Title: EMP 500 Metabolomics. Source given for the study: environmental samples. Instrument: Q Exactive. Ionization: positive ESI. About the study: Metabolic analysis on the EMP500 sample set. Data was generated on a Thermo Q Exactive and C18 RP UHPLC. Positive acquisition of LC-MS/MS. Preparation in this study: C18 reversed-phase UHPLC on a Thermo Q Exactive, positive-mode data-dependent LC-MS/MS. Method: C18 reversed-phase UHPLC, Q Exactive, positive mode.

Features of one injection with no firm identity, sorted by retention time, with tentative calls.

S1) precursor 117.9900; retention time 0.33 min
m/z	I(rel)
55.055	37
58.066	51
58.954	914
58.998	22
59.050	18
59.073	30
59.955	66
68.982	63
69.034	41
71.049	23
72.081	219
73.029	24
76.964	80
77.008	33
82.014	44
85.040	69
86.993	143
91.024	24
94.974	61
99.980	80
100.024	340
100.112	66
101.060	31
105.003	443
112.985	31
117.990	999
Reads as magnesium adduct ion (MgC2H5NOCl+). Estimated probability 0.74.

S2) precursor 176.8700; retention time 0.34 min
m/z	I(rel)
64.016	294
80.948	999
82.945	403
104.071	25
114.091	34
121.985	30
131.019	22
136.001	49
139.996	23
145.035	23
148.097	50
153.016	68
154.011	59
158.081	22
Reads as inorganic or metal-containing ion. This scan alone may not settle the call. Estimated probability 0.78.

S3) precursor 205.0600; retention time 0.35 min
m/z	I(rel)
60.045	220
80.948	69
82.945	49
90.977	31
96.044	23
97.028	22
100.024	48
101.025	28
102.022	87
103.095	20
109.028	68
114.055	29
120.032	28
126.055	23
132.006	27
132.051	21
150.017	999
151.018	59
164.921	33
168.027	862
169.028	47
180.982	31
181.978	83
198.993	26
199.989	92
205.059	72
Low-mass fragments fit 109.028 C6H5O2+, 60.045 C2H6NO+. No formula scored well. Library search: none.

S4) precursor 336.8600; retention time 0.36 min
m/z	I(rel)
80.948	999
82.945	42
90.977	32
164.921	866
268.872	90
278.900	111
Reads as inorganic or metal-containing ion. Estimated probability 0.80.

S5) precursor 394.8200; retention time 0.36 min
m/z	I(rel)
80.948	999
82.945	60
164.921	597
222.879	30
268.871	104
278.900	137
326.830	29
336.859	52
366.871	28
Reads as inorganic or metal-containing ion. Estimated probability 0.80.

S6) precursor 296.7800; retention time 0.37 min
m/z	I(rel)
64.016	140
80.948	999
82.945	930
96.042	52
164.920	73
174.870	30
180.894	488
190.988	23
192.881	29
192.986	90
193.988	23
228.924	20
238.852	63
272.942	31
Reads as inorganic or metal-containing ion. Estimated probability 0.80.

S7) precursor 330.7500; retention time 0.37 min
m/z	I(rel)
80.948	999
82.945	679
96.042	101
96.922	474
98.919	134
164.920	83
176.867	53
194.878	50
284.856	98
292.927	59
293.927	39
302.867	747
Reads as inorganic or metal-containing ion. Estimated probability 0.80.

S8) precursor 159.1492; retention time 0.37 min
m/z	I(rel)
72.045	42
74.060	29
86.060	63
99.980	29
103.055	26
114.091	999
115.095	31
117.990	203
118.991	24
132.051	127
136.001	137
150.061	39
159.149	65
Likely formula C8H18N2O ([M+H]+, ion C8H19N2O+). Estimated probability 0.89.
Peak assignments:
72.045 = C3H6NO+
86.060 = C4H8NO+
114.091 = C6H12NO+
159.149 = precursor

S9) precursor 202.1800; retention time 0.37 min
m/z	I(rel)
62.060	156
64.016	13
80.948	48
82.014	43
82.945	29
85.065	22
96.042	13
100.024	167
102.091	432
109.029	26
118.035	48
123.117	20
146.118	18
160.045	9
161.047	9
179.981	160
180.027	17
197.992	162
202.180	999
Tentatively 4-Hydroxy-1-(2-hydroxyethyl)-2,2,6,6-tetramethylpiperidine, CC1(C)CC(O)CC(C)(C)N1CCO or a related isomer (C11H23NO2, [M+H]+). Estimated probability 0.61.
Structure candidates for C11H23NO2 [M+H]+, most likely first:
4-Hydroxy-1-(2-hydroxyethyl)-2,2,6,6-tetramethylpiperidine, CC1(C)CC(O)CC(C)(C)N1CCO, p=48%
1-(2-hydroxyethyl)-2,2,5,5-tetramethylpiperidin-4-ol, CC1(C)CN(CCO)C(C)(C)CC1O, p=7%
1-hydroxy-2,2,6-trimethyl-6-propylpiperidin-4-ol, CCCC1(C)CC(O)CC(C)(C)N1O, p=6%
1-(methoxymethyl)-2,2,6,6-tetramethylpiperidin-4-ol, COCN1C(C)(C)CC(O)CC1(C)C, p=4%
1-(2-hydroxyethyl)-2,2,5,6-tetramethylpiperidin-4-ol, CC1C(O)CC(C)(C)N(CCO)C1C, p=4%
not listed, p=31%
Peak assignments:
62.060 = C2H8NO+
85.065 = C5H9O+
102.091 = C5H12NO+
123.117 = C9H15+
146.118 = C7H16NO2+
202.180 = precursor

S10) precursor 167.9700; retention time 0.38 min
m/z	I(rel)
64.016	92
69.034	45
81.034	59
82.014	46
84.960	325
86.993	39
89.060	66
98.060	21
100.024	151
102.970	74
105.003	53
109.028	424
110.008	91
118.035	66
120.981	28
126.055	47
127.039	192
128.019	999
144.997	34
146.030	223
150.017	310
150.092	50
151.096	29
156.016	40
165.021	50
No formula scored well. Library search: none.

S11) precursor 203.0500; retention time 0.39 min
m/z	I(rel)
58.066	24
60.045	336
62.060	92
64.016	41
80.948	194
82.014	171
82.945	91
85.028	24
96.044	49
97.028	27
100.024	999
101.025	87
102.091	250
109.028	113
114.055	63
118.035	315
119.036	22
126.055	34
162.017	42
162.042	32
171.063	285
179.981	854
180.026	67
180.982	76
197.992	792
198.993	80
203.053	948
Low-mass fragments fit 114.055 C5H8NO2+, 109.028 C6H5O2+, 62.060 C2H8NO+, 60.045 C2H6NO+. No formula scored well. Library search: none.

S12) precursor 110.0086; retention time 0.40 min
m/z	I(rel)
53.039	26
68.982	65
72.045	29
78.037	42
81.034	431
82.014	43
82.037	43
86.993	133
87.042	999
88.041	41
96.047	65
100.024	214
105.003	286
Reads as magnesium adduct ion (MgC3H4NO2+). This scan alone may not settle the call. Estimated probability 0.94.

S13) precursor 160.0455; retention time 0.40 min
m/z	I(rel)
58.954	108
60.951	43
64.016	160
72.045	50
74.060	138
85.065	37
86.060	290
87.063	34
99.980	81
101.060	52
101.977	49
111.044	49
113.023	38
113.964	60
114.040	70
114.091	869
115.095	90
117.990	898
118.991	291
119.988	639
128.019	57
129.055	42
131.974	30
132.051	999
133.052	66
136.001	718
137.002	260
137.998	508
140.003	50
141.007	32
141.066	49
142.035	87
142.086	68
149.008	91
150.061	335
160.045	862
Mass differences fit CO to 132.051. No formula scored well. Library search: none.

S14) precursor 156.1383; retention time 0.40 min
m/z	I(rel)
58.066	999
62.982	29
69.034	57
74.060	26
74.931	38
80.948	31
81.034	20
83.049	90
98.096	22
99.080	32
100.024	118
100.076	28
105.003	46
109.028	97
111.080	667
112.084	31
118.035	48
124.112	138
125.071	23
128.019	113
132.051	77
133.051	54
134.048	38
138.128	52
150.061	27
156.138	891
Tentatively Triacetonamine, CC1(C)CC(=O)CC(C)(C)N1 (C9H17NO, [M+H]+). Estimated probability 0.57.
Structure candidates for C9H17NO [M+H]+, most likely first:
Triacetonamine, CC1(C)CC(=O)CC(C)(C)N1, p=57%
not listed, p=43%
Peak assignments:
58.066 = C3H8N+
69.034 = C4H5O+
83.049 = C5H7O+
111.080 = C7H11O+
124.112 = C8H14N+
138.128 = C9H16N+
156.138 = precursor

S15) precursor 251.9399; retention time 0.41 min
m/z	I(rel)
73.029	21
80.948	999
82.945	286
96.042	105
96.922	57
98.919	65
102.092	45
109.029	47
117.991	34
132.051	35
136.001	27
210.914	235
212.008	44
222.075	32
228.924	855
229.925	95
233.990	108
Reads as inorganic or metal-containing ion. Estimated probability 0.80.

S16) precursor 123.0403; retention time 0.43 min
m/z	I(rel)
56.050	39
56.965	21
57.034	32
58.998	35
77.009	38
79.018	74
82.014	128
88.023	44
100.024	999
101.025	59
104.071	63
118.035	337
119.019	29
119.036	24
Reads as magnesium adduct ion (MgC4H7N2O+). Estimated probability 0.89.
